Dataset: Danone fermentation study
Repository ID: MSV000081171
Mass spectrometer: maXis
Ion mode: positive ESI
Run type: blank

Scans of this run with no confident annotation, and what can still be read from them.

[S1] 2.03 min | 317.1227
strong (>30%): 149.0588 [C9H9O2+ loss of C5H12O6]
medium (5-30%): 105.0329 [C7H5O+] 150.0628 197.0807 [C10H13O4+ loss of C4H8O4] 209.0809 [C11H13O4+ loss of C3H8O4] 227.0896 [C11H15O5+ loss of C3H6O3] 281.1014 [C14H17O6+ loss of 2 H2O]
weak (<5%): 167.0683 194.0635 263.0880
-> Ion formula probably C14H21O8+. Possibly formed in the source.

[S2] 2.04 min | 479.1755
strong (>30%): 185.0805 [C9H13O4+] 197.0802 [C10H13O4+] 209.0796 [C11H13O4+] 227.0936 281.1038
medium (5-30%): 194.0566 [C10H10O4+•] 195.0649 [C10H11O4+] 263.0947 282.1039 317.1236 [C14H21O8+ loss of C6H10O5]
-> [M+H]+ of C20H30O13; probably Kelampayoside A, COc1cc(OC2OC(COC3OCC(O)(CO)C3O)C(O)C(O)C2O)cc(OC)c1OC or a near isomer. Class: Organooxygen compounds.
Possible structures for C20H30O13 [M+H]+ (probability): Kelampayoside A, COc1cc(OC2OC(COC3OCC(O)(CO)C3O)C(O)C(O)C2O)cc(OC)c1OC (24%); COc1cc(OC2OC(COC3OCC(O)C(O)C3O)C(O)C(O)C2O)cc(OC)c1OC (3%); other (73%)

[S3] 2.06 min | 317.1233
strong (>30%): 149.0601 [C9H9O2+ loss of C5H12O6]
medium (5-30%): 150.0644 167.0689 194.0550 197.0816 209.0822 227.0906 [C11H15O5+ loss of C3H6O3] 251.0907 [C13H15O5+ loss of CH6O3] 263.0924 [C14H15O5+ loss of 3 H2O] 281.0988
-> Ion C14H21O8+, likely [M+H]+ of C14H20O8; structure open. This scan alone may not settle the call.

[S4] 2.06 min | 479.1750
strong (>30%): 133.0493 [C5H9O4+] 185.0821 194.0572 [C10H10O4+•] 197.0799 [C10H13O4+] 209.0811 [C11H13O4+] 227.0907 [C11H15O5+] 281.1005 [C14H17O6+ loss of C6H14O7] 299.1094
medium (5-30%): 167.0700 [C9H11O3+] 311.1110 [C15H19O7+ loss of C5H12O6]
-> [M+H]+ of C20H30O13; probably Kelampayoside A, COc1cc(OC2OC(COC3OCC(O)(CO)C3O)C(O)C(O)C2O)cc(OC)c1OC or a near isomer. Class: Organooxygen compounds.
Possible structures for C20H30O13 [M+H]+ (probability): Kelampayoside A, COc1cc(OC2OC(COC3OCC(O)(CO)C3O)C(O)C(O)C2O)cc(OC)c1OC (24%); COc1cc(OC2OC(COC3OCC(O)C(O)C3O)C(O)C(O)C2O)cc(OC)c1OC (3%); other (73%)

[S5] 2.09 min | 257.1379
strong (>30%): 137.0585 [C8H9O2+ loss of C5H12O3] 165.0913 [C10H13O2+ loss of C3H8O3]
medium (5-30%): 125.0970 133.0633 138.0629 141.0577 150.0194 175.0764 223.0514 236.0435
-> Composition C13H21O5+; not identified further. This scan alone may not settle the call.
Possible structures for C13H20O5 [M+H]+ (probability): 2-[4-(3-Hydroxypropyl)-2-methoxyphenoxy]-1,3-propanediol, COc1cc(CCCO)ccc1OC(CO)CO (16%); 1-[4-(3-hydroxypropyl)-2-methoxyphenoxy]propane-1,3-diol, COc1cc(CCCO)ccc1OC(O)CCO (5%); 6-(3-hydroxy-4-methoxyphenyl)hexane-1,2,4-triol, COc1ccc(CCC(O)CC(O)CO)cc1O (3%); other (76%)

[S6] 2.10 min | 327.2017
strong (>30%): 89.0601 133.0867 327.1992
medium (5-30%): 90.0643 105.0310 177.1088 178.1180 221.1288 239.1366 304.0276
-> Ion formula probably C14H31O8+.

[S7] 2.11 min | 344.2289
strong (>30%): 89.0581 133.0855 [C6H13O3+] 163.0753 [C10H11O2+ loss of C4H23NO6] 327.2013 [C14H31O8+ loss of NH3]
medium (5-30%): 87.0442 [C4H7O2+] 164.0779 177.1121 [C8H17O4+ loss of C6H17NO4] 229.0740 328.2078 344.2262 [precursor]
-> [M+NH4]+ of C14H30O8; best candidate, uncertain: heptaethylene glycol, OCCOCCOCCOCCOCCOCCOCCO. This scan alone may not settle the call.
Possible structures for C14H30O8 [M+NH4]+ (probability): heptaethylene glycol, OCCOCCOCCOCCOCCOCCOCCO (52%); other (48%)

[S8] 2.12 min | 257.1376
strong (>30%): 133.0638 [C9H9O+ loss of C4H12O4] 137.0592 [C8H9O2+ loss of C5H12O3] 165.0896
medium (5-30%): 105.0329 [C7H5O+ loss of C6H16O4] 138.0654 183.0969 193.9694 237.0820 253.0685 257.1365 [precursor]
-> Ion formula probably C13H21O5+.

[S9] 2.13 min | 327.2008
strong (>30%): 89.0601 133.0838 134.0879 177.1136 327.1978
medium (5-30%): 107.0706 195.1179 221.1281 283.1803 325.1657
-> Low-mass fragments fit 107.0706 C4H11O3+, 89.0601 C4H9O2+.

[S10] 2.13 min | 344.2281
strong (>30%): 89.0602 [C4H9O2+] 163.0749 [C10H11O2+ loss of C4H23NO6] 327.2025 [C14H31O8+ loss of NH3]
medium (5-30%): 105.0341 [C7H5O+] 133.0845 164.0776 221.1412 267.0871 328.1962 [C13H30NO8+ loss of CH4] 344.2249 [precursor]
-> Likely heptaethylene glycol, OCCOCCOCCOCCOCCOCCOCCO (C14H30O8, [M+NH4]+).
Possible structures for C14H30O8 [M+NH4]+ (probability): heptaethylene glycol, OCCOCCOCCOCCOCCOCCOCCO (89%); other (11%)

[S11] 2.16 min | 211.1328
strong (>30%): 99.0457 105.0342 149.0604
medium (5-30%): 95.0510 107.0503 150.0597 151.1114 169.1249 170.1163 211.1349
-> Composition C12H19O3+; not identified further. This scan alone may not settle the call.

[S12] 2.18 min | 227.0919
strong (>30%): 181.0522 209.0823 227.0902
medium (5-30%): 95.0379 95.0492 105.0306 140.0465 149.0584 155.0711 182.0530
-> Ion formula probably C11H15O5+.

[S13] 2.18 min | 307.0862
strong (>30%): 307.0861 [precursor]
medium (5-30%): 124.0874 [C6H10N3+ loss of C7H5NO3S] 136.0389 [C7H6NO2+ loss of C6H9N3OS] 147.0469 [C6H11O2S+ loss of C7H4N4O] 184.0127 204.0414 241.1138
weak (<5%): 123.0778 148.0535 [C4H10N3OS+ loss of C9H5NO2] 169.0183 [C5H5N4OS+ loss of C8H10O2]
-> Ion C13H15N4O3S+, likely [M+H]+ of C13H14N4O3S; structure open.
Possible structures for C13H14N4O3S [M+H]+ (probability): formylsulfamethin, Cc1cc(NS(=O)(=O)c2ccc(NC=O)cc2)nc(C)n1 (26%); C=Nc1ccc(S(=O)(=O)Nc2nc(C)cc(C)n2)cc1O (in silico) (5%); other (69%)

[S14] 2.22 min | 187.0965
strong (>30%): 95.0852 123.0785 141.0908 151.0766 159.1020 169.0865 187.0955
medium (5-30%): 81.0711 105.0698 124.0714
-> Ion C9H15O4+, likely [M+H]+ of C9H14O4; structure open.

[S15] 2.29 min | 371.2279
strong (>30%): 89.0587 [C4H9O2+] 133.0863 [C6H13O3+] 371.2261 [precursor]
medium (5-30%): 134.0881 177.1113 [C8H17O4+ loss of C8H18O5] 178.1155 221.1357 239.1507 283.1762 327.2003 [C14H31O8+ loss of C2H4O]
-> Composition C16H35O9+; not identified further. This scan alone may not settle the call.

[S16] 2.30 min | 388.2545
strong (>30%): 89.0601 [C4H9O2+] 133.0860 [C6H13O3+] 371.2263 [C16H35O9+ loss of NH3]
medium (5-30%): 134.0882 177.1100 372.2296 388.2529 [precursor]
weak (<5%): 327.2025 372.1322 373.2274
-> Likely Octaethylene glycol, OCCOCCOCCOCCOCCOCCOCCOCCO (C16H34O9, [M+NH4]+). This scan alone may not settle the call.
Possible structures for C16H34O9 [M+NH4]+ (probability): Octaethylene glycol, OCCOCCOCCOCCOCCOCCOCCOCCO (78%); other (22%)

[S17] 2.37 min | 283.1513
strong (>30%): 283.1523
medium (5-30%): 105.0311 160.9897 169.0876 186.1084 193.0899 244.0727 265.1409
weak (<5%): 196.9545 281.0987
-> Neutral losses: H2O to 265.1409.

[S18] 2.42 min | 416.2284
strong (>30%): 89.0587 [C4H9O2+] 133.0854 [C6H13O3+] 202.1066 [C9H16NO4+] 416.2261 [precursor]
medium (5-30%): 123.1161 [C9H15+] 177.0875 177.1122 [C8H17O4+] 216.1209 328.2032 371.2194
-> Ion C20H34NO8+, likely [M+H]+ of C20H33NO8; structure open. This scan alone may not settle the call.

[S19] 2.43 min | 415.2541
strong (>30%): 89.0595 [C4H9O2+] 133.0866 [C6H13O3+] 177.1110 [C8H17O4+] 415.2542 [precursor]
medium (5-30%): 90.0626 195.1278 202.1083 221.1408 327.2040 371.2304
-> Likely Nonaethylene glycol, OCCOCCOCCOCCOCCOCCOCCOCCOCCO (C18H38O10, [M+H]+). Class: Organooxygen compounds. This scan alone may not settle the call.
Possible structures for C18H38O10 [M+H]+ (probability): Nonaethylene glycol, OCCOCCOCCOCCOCCOCCOCCOCCOCCO (90%); other (10%)

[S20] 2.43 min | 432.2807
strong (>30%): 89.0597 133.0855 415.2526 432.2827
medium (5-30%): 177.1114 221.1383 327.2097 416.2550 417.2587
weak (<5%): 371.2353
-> Neutral losses: NH3 to 415.2526. Low-mass fragments fit 89.0597 C4H9O2+.

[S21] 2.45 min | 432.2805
strong (>30%): 89.0586 [C4H9O2+] 133.0856 [C6H13O3+] 415.2543 [C18H39O10+ loss of NH3] 432.2806 [precursor]
medium (5-30%): 134.0981 177.1105 279.1224 407.0551 415.2062 416.2547
-> [M+NH4]+ of C18H38O10; best candidate, uncertain: Nonaethylene glycol, OCCOCCOCCOCCOCCOCCOCCOCCOCCO. Another ion of the same compound would help confirm this.

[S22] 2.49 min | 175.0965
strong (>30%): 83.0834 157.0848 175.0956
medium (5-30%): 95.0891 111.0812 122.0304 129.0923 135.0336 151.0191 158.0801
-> Ion C8H15O4+, likely [M+H]+ of C8H14O4; structure open.

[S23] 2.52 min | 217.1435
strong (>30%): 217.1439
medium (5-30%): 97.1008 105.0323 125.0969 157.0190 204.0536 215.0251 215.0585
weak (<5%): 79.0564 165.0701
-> Composition C11H21O4+; not identified further. This scan alone may not settle the call.

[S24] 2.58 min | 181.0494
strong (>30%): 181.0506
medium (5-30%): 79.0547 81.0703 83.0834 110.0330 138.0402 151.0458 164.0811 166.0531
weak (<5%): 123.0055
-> Ion formula probably C9H9O4+. This scan alone may not settle the call.

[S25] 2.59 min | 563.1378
strong (>30%): 563.1381 [precursor]
medium (5-30%): 181.0473 [C7H10NaO4+] 337.1064 [C20H17O5+] 365.0819 [C15H18NaO9+ loss of C9H10O5]
weak (<5%): 249.1081 [C12H18NaO4+] 265.1003 [C21H13+] 319.1221 323.1490 [C17H23O6+] 365.1329 367.0793 [C18H16NaO7+ loss of C6H12O7]
-> Ion formula probably C24H28NaO14+.

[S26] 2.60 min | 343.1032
strong (>30%): 163.0760 [C10H11O2+ loss of C5H8O7] 181.0501 [C9H9O4+ loss of C6H10O5]
medium (5-30%): 105.0332 [C7H5O+] 164.0785 182.0523 199.0630 325.0883 341.1663 341.1974 343.1003 [precursor]
-> Tentatively COc1cc(C(=O)OCC2OC(O)C(O)C(O)C2O)cc(OC)c1O or a related isomer (C15H20O10, [M+H-H2O]+). This scan alone may not settle the call.
Possible structures for C15H20O10 [M+H-H2O]+ (probability): COc1cc(C(=O)OCC2OC(O)C(O)C(O)C2O)cc(OC)c1O (24%); Benzoic acid + 1O, 2MeO, O-Hex, COc1cc(C(=O)OC2OC(CO)C(O)C(O)C2O)cc(OC)c1O (7%); COc1cc(C(=O)OC2C(O)OC(CO)C(O)C2O)cc(OC)c1O (4%); COc1cc(C(=O)OC2C(O)C(O)OC(CO)C2O)cc(OC)c1O (in silico) (3%); other (62%)

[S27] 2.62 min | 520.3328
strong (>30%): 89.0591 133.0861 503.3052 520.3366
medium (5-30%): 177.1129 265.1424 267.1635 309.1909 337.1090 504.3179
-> Neutral losses: NH3 to 503.3052. Low-mass fragments fit 133.0861 C6H13O3+, 89.0591 C4H9O2+. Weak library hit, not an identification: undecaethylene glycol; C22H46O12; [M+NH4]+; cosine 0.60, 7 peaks.

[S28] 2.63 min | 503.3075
strong (>30%): 89.0592 [C4H9O2+] 133.0851 [C6H13O3+] 177.1100 503.3078 [precursor]
medium (5-30%): 107.0685 221.1384 [C10H21O5+] 261.1093 265.1620 291.1254 415.2651
-> Likely undecaethylene glycol, OCCOCCOCCOCCOCCOCCOCCOCCOCCOCCOCCO (C22H46O12, [M+H]+). Class: Organooxygen compounds. This scan alone may not settle the call.
Possible structures for C22H46O12 [M+H]+ (probability): undecaethylene glycol, OCCOCCOCCOCCOCCOCCOCCOCCOCCOCCOCCO (78%); other (22%)

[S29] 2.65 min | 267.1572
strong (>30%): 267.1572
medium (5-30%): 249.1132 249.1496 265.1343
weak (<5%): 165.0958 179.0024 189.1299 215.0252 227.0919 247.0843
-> Ion formula probably C15H23O4+. This scan alone may not settle the call.

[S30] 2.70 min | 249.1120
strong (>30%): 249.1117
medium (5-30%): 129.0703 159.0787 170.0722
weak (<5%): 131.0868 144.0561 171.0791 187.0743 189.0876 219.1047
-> Composition C14H17O4+; not identified further.

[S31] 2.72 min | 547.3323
strong (>30%): 89.0593 [C4H9O2+] 133.0858 [C6H13O3+] 177.1124 [C8H17O4+] 221.1385 [C10H21O5+] 337.1043 547.3344 [precursor]
medium (5-30%): 87.0437 [C4H7O2+] 283.1797 338.1082 545.1977
-> Composition C24H51O13+; not identified further. Class: Organooxygen compounds.

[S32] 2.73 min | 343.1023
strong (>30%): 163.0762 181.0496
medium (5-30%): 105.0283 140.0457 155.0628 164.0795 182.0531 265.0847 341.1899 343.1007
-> Ion formula probably C15H19O9+. This scan alone may not settle the call.

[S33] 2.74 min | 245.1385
strong (>30%): 189.1119 [C9H17O4+ loss of C3H4O] 245.1379 [precursor]
medium (5-30%): 97.1015 [C7H13+ loss of C5H8O5] 125.0968 153.0979 171.1018 [C9H15O3+ loss of C3H6O2] 190.1150 227.1273 [C12H19O4+ loss of H2O]
weak (<5%): 76.0378 224.0925
-> Composition C12H21O5+; not identified further. This scan alone may not settle the call.

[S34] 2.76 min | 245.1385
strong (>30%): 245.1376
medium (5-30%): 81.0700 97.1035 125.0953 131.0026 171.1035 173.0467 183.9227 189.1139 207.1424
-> Composition C12H21O5+; not identified further.
